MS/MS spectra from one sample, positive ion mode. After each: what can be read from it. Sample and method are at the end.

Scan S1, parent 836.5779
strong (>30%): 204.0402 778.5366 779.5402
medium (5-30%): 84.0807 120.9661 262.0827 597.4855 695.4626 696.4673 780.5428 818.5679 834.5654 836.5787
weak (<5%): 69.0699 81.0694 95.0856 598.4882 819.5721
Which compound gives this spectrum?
Tentative composition C45H84NNaO9P+. It comes off at 1214 s.
Ranked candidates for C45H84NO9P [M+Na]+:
  CCCCCC=CCC=CCCCCCCCC(=O)OC(COC(=O)CCCCCCCCCCCCCCC)COP(=O)(O)OCCNC(=O)CCCCC, p=0.30
  CCCCCCCCC=CCCCCCCCC(=O)OCC(COP(=O)(O)OCCNC(=O)CCCCC)OC(=O)CCCCC=CCCCCCCCCC, p=0.05
  CCCCC=CCCCCCCCC(=O)OCC(COP(=O)(O)OCCNC(=O)CCCCC)OC(=O)CCCCCCCCCC=CCCCCCCCC, p=0.04
  none of these, p=0.61
Peak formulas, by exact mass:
  836.5787 C45H84NNaO9P+ precursor
  818.5679 C45H82NNaO8P+ (H2O lost)
  204.0402 C5H12NNaO4P+
  95.0856 C7H11+
  84.0807 C5H10N+
  81.0694 C6H9+
  69.0699 C5H9+

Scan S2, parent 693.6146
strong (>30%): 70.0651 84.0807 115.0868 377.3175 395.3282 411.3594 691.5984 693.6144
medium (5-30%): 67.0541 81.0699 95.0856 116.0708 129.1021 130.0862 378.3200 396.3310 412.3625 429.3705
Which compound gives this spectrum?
Likely formula C42H80N2O5 ([M+H]+, ion C42H81N2O5+). Likely class: Carboxylic acids and derivatives. A better scan would help confirm this. It comes off at 1310 s.
Ranked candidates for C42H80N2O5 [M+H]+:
  CCCCCCCCCCCCCCCC(CC(=O)NC(CCCN)C(=O)O)OC(=O)CCCCCCCCCC1CC1CCCCCC, p=0.30
  CCCCCCCCCC=CCCCCCCCC(=O)OC(CCCCCCCCC)CCCCCCCC(=O)NC(CCCN)C(=O)O, p=0.06
  none of these, p=0.64
Peak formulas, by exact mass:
  693.6144 C42H81N2O5+ precursor
  429.3705 C24H49N2O4+
  411.3594 C24H47N2O3+
  395.3282 C23H43N2O3+
  377.3175 C23H41N2O2+
  130.0862 C6H12NO2+
  129.1021 C6H13N2O+
  116.0708 C5H10NO2+
  115.0868 C5H11N2O+
  95.0856 C7H11+
  84.0807 C5H10N+
  81.0699 C6H9+
  70.0651 C4H8N+
  67.0541 C5H7+

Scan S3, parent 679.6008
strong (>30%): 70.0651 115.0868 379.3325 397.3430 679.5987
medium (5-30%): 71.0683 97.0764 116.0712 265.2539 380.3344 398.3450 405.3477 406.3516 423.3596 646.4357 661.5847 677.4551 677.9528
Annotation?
Likely formula C41H78N2O5 ([M+H]+, ion C41H79N2O5+). Likely class: Carboxylic acids and derivatives. It comes off at 1435 s.
Ranked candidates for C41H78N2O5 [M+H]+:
  CCCCCCCCC=CCCCCCCCC(=O)OC(CCCCCCCCC)CCCCCCCC(=O)NC(CCCN)C(=O)O, p=0.12
  CCCCCCCCC=CCCCCCCCC(=O)OC(CCCCCCCCCCCCCCC)CC(=O)NC(CCCN)C(=O)O (in silico), p=0.07
  none of these, p=0.81
Peak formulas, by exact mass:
  679.5987 C41H79N2O5+ precursor
  661.5847 C41H77N2O4+ (H2O lost)
  423.3596 C25H47N2O3+
  405.3477 C25H45N2O2+
  397.3430 C23H45N2O3+
  379.3325 C23H43N2O2+
  265.2539 C18H33O+
  116.0712 C5H10NO2+
  115.0868 C5H11N2O+
  97.0764 C5H9N2+
  70.0651 C4H8N+

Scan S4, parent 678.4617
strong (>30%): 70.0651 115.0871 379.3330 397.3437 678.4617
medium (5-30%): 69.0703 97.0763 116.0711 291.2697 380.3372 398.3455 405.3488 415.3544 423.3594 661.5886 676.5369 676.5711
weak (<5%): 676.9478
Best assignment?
By mass alone: 116.0711 C5H10NO2+, 115.0871 C5H11N2O+, 97.0763 C5H9N2+, 70.0651 C4H8N+, 69.0703 C5H9+. No formula scored well. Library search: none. It comes off at 1446 s.

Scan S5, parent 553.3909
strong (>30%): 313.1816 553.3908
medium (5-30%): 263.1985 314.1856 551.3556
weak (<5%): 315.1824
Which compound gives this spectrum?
Likely formula C30H58O5S ([M+Na]+, ion C30H58NaO5S+). It comes off at 1356 s.
Ranked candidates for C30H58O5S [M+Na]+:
  Didodecyl 3,3'-sulphinylbispropionate, CCCCCCCCCCCCOC(=O)CC[S+]([O-])CCC(=O)OCCCCCCCCCCCC, p=0.37
  none of these, p=0.63
Peak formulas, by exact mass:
  553.3908 C30H58NaO5S+ precursor
  263.1985 C15H28NaO2+

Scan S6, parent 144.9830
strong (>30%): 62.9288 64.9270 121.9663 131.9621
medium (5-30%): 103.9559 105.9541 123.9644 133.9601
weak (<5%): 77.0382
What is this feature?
Reads as inorganic or metal-containing ion. It comes off at 1394 s.

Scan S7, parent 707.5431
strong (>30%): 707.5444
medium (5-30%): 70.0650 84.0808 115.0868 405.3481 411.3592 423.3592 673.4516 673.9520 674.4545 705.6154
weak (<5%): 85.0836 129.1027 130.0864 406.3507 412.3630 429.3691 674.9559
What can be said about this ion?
By mass alone: 129.1027 C6H13N2O+, 115.0868 C5H11N2O+, 84.0808 C5H10N+, 70.0650 C4H8N+. No formula scored well. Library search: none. It comes off at 1431 s.

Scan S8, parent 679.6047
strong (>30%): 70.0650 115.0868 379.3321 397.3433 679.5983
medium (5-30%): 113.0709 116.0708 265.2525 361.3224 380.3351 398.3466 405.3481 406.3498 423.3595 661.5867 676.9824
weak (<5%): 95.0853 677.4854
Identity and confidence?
Likely formula C41H78N2O5 ([M+H]+, ion C41H79N2O5+). Likely class: Carboxylic acids and derivatives. It comes off at 1471 s.
Ranked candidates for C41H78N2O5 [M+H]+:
  CCCCCCCCC=CCCCCCCCC(=O)OC(CCCCCCCCC)CCCCCCCC(=O)NC(CCCN)C(=O)O, p=0.12
  CCCCCCCCC=CCCCCCCCC(=O)OC(CCCCCCCCCCCCCCC)CC(=O)NC(CCCN)C(=O)O (in silico), p=0.07
  none of these, p=0.81
Peak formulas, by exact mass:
  679.5983 C41H79N2O5+ precursor
  661.5867 C41H77N2O4+ (H2O lost)
  423.3595 C25H47N2O3+
  405.3481 C25H45N2O2+
  397.3433 C23H45N2O3+
  379.3321 C23H43N2O2+
  361.3224 C23H41N2O+
  265.2525 C18H33O+
  116.0708 C5H10NO2+
  115.0868 C5H11N2O+
  113.0709 C5H9N2O+
  95.0853 C7H11+
  70.0650 C4H8N+

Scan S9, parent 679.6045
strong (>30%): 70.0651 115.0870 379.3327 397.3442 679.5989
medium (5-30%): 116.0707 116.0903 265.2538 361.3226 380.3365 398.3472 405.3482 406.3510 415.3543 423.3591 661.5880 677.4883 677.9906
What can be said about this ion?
Likely formula C41H78N2O5 ([M+H]+, ion C41H79N2O5+). Likely class: Carboxylic acids and derivatives. It comes off at 1349 s.
Ranked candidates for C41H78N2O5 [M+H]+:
  CCCCCCCCC=CCCCCCCCC(=O)OC(CCCCCCCCC)CCCCCCCC(=O)NC(CCCN)C(=O)O, p=0.12
  CCCCCCCCC=CCCCCCCCC(=O)OC(CCCCCCCCCCCCCCC)CC(=O)NC(CCCN)C(=O)O (in silico), p=0.07
  none of these, p=0.81
Peak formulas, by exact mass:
  679.5989 C41H79N2O5+ precursor
  661.5880 C41H77N2O4+ (H2O lost)
  423.3591 C25H47N2O3+
  415.3543 C23H47N2O4+
  405.3482 C25H45N2O2+
  397.3442 C23H45N2O3+
  379.3327 C23H43N2O2+
  361.3226 C23H41N2O+
  265.2538 C18H33O+
  116.0707 C5H10NO2+
  115.0870 C5H11N2O+
  70.0651 C4H8N+

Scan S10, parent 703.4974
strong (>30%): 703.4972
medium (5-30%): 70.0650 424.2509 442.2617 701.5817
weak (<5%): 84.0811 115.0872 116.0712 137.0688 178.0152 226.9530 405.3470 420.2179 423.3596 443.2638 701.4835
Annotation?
By mass alone: 116.0712 C5H10NO2+, 115.0872 C5H11N2O+, 84.0811 C5H10N+, 70.0650 C4H8N+. No formula scored well. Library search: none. It comes off at 1264 s.

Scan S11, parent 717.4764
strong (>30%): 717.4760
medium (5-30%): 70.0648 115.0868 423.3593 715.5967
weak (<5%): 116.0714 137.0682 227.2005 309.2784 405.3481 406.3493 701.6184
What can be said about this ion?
By mass alone: 116.0714 C5H10NO2+, 115.0868 C5H11N2O+, 70.0648 C4H8N+. No formula scored well. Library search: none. It comes off at 1447 s.

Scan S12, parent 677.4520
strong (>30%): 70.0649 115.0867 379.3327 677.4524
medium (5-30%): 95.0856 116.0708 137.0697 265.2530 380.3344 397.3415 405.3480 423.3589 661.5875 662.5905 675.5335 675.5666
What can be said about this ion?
By mass alone: 116.0708 C5H10NO2+, 115.0867 C5H11N2O+, 95.0856 C7H11+, 70.0649 C4H8N+. No formula scored well. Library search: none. It comes off at 1363 s.

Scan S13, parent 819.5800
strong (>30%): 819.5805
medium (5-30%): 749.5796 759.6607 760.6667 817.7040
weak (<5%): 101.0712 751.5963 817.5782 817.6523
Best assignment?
Tentative composition C42H84NaO13+. Another ion of the same compound would help confirm this. It comes off at 1352 s.

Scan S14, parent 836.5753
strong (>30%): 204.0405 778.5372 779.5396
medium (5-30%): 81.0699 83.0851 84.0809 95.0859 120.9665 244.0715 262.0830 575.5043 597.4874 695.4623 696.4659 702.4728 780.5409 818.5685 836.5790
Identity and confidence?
Tentative composition C45H84NNaO9P+. It comes off at 1242 s.
Ranked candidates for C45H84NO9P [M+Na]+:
  CCCCCC=CCC=CCCCCCCCC(=O)OC(COC(=O)CCCCCCCCCCCCCCC)COP(=O)(O)OCCNC(=O)CCCCC, p=0.30
  CCCCCCCCC=CCCCCCCCC(=O)OCC(COP(=O)(O)OCCNC(=O)CCCCC)OC(=O)CCCCC=CCCCCCCCCC, p=0.05
  CCCCC=CCCCCCCCC(=O)OCC(COP(=O)(O)OCCNC(=O)CCCCC)OC(=O)CCCCCCCCCC=CCCCCCCCC, p=0.04
  none of these, p=0.61
Peak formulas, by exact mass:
  836.5790 C45H84NNaO9P+ precursor
  818.5685 C45H82NNaO8P+ (H2O lost)
  244.0715 C8H16NNaO4P+
  204.0405 C5H12NNaO4P+
  95.0859 C7H11+
  84.0809 C5H10N+
  83.0851 C6H11+
  81.0699 C6H9+

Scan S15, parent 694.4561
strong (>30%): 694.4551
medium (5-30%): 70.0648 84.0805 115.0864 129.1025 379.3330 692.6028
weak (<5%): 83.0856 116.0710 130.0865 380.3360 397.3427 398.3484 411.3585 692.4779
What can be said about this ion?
By mass alone: 116.0710 C5H10NO2+, 115.0864 C5H11N2O+, 84.0805 C5H10N+, 83.0856 C6H11+, 70.0648 C4H8N+. No formula scored well. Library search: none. It comes off at 1380 s.

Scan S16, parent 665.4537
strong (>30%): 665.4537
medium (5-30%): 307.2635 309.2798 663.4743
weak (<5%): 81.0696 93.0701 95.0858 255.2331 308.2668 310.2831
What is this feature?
By mass alone: 95.0858 C7H11+, 93.0701 C7H9+, 81.0696 C6H9+. No formula scored well. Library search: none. It comes off at 1492 s.

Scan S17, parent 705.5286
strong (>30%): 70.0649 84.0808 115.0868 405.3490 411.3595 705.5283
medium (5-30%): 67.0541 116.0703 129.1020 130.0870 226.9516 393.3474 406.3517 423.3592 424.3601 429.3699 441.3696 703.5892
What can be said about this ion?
Tentative composition C38H69N6O6+. It comes off at 1388 s.
Peak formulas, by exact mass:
  705.5283 C38H69N6O6+ precursor
  423.3592 C25H47N2O3+
  411.3595 C24H47N2O3+
  405.3490 C25H45N2O2+
  393.3474 C24H45N2O2+
  130.0870 C6H12NO2+
  129.1020 C6H13N2O+
  116.0703 C5H10NO2+
  115.0868 C5H11N2O+
  84.0808 C5H10N+
  70.0649 C4H8N+
  67.0541 C5H7+

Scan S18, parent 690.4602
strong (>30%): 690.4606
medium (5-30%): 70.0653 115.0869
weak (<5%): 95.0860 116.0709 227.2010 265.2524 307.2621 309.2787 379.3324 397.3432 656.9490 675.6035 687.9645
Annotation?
By mass alone: 116.0709 C5H10NO2+, 115.0869 C5H11N2O+, 95.0860 C7H11+, 70.0653 C4H8N+. No formula scored well. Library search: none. It comes off at 1440 s.

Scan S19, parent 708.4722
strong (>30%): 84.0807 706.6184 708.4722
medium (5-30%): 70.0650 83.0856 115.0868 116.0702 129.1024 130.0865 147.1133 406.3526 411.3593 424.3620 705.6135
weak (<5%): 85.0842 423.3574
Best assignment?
By mass alone: 116.0702 C5H10NO2+, 115.0868 C5H11N2O+, 84.0807 C5H10N+, 83.0856 C6H11+, 70.0650 C4H8N+. No formula scored well. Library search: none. It comes off at 1444 s.

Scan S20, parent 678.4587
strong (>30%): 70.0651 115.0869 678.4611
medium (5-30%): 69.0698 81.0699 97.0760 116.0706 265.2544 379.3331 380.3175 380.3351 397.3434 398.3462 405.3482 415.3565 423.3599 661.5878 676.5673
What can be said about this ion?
Tentative composition C39H60N5O5+. A better scan would help confirm this. It comes off at 1408 s.
Peak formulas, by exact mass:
  678.4611 C39H60N5O5+ precursor
  423.3599 C25H47N2O3+
  415.3565 C28H47O2+
  405.3482 C25H45N2O2+
  397.3434 C23H45N2O3+
  380.3175 C23H42NO3+
  379.3331 C23H43N2O2+
  265.2544 C18H33O+
  116.0706 C5H10NO2+
  115.0869 C5H11N2O+
  97.0760 C5H9N2+
  81.0699 C6H9+
  70.0651 C4H8N+
  69.0698 C5H9+

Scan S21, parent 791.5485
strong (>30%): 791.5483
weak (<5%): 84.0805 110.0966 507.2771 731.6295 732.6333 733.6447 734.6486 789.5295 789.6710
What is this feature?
By mass alone: 110.0966 C7H12N+, 84.0805 C5H10N+. No formula scored well. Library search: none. It comes off at 1269 s.

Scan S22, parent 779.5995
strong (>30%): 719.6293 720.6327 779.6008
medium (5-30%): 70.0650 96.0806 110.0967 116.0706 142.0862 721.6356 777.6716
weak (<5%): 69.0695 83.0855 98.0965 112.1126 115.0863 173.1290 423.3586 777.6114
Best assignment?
By mass alone: 116.0706 C5H10NO2+, 110.0967 C7H12N+, 96.0806 C6H10N+, 83.0855 C6H11+, 70.0650 C4H8N+. No formula scored well. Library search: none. It comes off at 1480 s.

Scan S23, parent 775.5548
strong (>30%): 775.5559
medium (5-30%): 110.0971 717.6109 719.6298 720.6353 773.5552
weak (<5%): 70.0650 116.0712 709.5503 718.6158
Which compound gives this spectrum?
By mass alone: 116.0712 C5H10NO2+, 110.0971 C7H12N+, 70.0650 C4H8N+. No formula scored well. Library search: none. It comes off at 1347 s.

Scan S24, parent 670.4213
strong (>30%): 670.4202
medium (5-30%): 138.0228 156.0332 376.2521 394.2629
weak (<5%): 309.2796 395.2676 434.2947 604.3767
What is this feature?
Formula candidates: C32H66NO9P2+ (100% of fragment height). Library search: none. It comes off at 1207 s.

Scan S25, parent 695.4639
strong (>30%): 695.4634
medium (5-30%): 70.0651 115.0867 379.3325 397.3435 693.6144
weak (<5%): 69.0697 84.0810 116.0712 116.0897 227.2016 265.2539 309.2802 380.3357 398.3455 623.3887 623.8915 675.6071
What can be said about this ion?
By mass alone: 116.0712 C5H10NO2+, 115.0867 C5H11N2O+, 84.0810 C5H10N+, 70.0651 C4H8N+. No formula scored well. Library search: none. It comes off at 1437 s.

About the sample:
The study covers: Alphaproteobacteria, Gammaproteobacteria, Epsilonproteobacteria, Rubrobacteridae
Acquired on: maXis
This injection: material: bacterial cells; extract: acetone extract of biomass; method: C18 reversed phase, positive ESI, maXis QToF
Dataset: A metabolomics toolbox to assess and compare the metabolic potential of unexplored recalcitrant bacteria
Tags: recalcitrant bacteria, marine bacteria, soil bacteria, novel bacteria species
